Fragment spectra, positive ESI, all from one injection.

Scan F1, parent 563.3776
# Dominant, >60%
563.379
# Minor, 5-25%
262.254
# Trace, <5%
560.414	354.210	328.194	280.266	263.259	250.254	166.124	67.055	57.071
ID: Composition C27H56NaO10+; not identified further. This ion alone may not settle the call. Elutes at 56.1 min.

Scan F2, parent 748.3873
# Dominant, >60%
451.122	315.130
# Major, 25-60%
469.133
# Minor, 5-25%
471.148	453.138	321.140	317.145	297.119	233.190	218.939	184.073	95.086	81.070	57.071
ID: Small ions: 95.086 C7H11+, 81.070 C6H9+. Elutes at 55.8 min.

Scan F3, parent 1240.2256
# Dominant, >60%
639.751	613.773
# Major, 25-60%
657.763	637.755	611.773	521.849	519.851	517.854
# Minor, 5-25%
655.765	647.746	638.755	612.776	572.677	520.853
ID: Unassigned. Elutes at 55.6 min.

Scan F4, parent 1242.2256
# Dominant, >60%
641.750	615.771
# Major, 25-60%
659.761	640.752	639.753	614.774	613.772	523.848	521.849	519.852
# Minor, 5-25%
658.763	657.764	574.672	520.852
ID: No confident match or formula. Elutes at 55.4 min.

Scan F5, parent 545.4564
# Dominant, >60%
95.086 [C7H11+]	81.070 [C6H9+]
# Major, 25-60%
135.117 [C10H15+]	121.101 [C9H13+]	109.101 [C8H13+]	97.102 [C7H13+]	83.086 [C6H11+]	69.071 [C5H9+]	67.055 [C5H7+]
# Minor, 5-25%
149.132 [C11H17+]	123.117 [C9H15+]	107.086 [C8H11+]	93.070 [C7H9+]	55.055 [C4H7+]
ID: Best ion formula, uncertain: C35H61O4+. (p = 0.70). Elutes at 55.6 min.

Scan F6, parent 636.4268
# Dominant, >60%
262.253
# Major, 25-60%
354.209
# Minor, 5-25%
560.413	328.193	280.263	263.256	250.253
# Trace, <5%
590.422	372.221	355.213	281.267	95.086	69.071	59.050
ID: No annotation. Elutes at 55.8 min.

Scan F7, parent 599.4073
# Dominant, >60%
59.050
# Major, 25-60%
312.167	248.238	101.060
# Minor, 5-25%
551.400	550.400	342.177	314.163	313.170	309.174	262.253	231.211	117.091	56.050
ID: Best ion formula, uncertain: C35H60KO5+. This ion alone may not settle the call. Elutes at 55.5 min.

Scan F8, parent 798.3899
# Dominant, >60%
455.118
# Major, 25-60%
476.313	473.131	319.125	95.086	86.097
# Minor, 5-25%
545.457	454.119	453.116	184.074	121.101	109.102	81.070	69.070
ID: Small ions: 121.101 C9H13+, 109.102 C8H13+, 95.086 C7H11+, 86.097 C5H12N+, 81.070 C6H9+, 69.070 C5H9+. Elutes at 55.6 min.

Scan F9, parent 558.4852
# Dominant, >60%
558.485 [C34H65NNaO3+ (precursor)]
# Major, 25-60%
59.050 [C3H7O+]
# Minor, 5-25%
117.091 [C6H13O2+]	104.107 [C5H14NO+]	86.097 [C5H12N+]
# Trace, <5%
476.316	184.074	175.134 [C9H19O3+]	121.102	99.081	81.070 [C6H9+]	69.070 [C5H9+]	57.034 [C3H5O+]	55.055
ID: Probably Cer 34:2;O2, C34H65NO3, as [M+Na]+. This ion alone may not settle the call. (p = 0.81). Elutes at 55.4 min.

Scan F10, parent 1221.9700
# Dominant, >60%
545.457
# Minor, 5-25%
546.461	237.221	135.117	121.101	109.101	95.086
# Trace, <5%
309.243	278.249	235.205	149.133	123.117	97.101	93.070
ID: Small ions: 121.101 C9H13+, 109.101 C8H13+, 95.086 C7H11+. Elutes at 56.0 min.

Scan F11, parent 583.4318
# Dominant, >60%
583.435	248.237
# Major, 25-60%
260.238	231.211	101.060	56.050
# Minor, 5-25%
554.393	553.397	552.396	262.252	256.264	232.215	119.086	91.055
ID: Small ions: 119.086 C9H11+, 101.060 C5H9O2+, 91.055 C7H7+. Elutes at 55.8 min.

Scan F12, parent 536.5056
# Dominant, >60%
262.254 [C18H32N+]
# Minor, 5-25%
280.264 [C18H34NO+]	263.258	250.254 [C17H32N+]
# Trace, <5%
256.264	95.086	81.071	67.055	60.045
ID: A weak lead: Cer 34:2;O2, C34H65NO3, [M+H]+. (p = 0.54). Elutes at 56.1 min.

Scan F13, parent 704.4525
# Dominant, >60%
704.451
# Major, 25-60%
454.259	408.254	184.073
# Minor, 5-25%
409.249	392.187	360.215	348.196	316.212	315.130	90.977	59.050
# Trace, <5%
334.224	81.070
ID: Small ions: 81.070 C6H9+. Elutes at 55.5 min.

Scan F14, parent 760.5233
# Dominant, >60%
577.459	146.982 [C2H5NaO4P+]	86.097 [C5H12N+]
# Major, 25-60%
701.452 [C39H67NaO7P+ (loss of C3H9N)]	97.102 [C7H13+]	83.086 [C6H11+]	69.071 [C5H9+]
# Minor, 5-25%
674.335	558.486 [C34H65NNaO3+]	555.477	478.113	184.073	111.117 [C8H15+]	57.071 [C4H9+]
ID: Likely formula C42H76NO7P ([M+Na]+, ion C42H76NNaO7P+). (p = 0.81). Elutes at 56.0 min.

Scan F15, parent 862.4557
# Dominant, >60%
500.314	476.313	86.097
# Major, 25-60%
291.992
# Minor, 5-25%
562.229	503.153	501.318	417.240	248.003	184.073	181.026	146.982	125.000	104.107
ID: Small ions: 104.107 C5H14NO+, 86.097 C5H12N+. Elutes at 55.4 min.

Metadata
Species: Bathymodiolus childressi
Instrument: Q Exactive
Preparation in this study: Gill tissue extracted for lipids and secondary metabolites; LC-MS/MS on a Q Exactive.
Material: gill tissue
Study: Bathymodiolus comp
Keywords: metabolomics
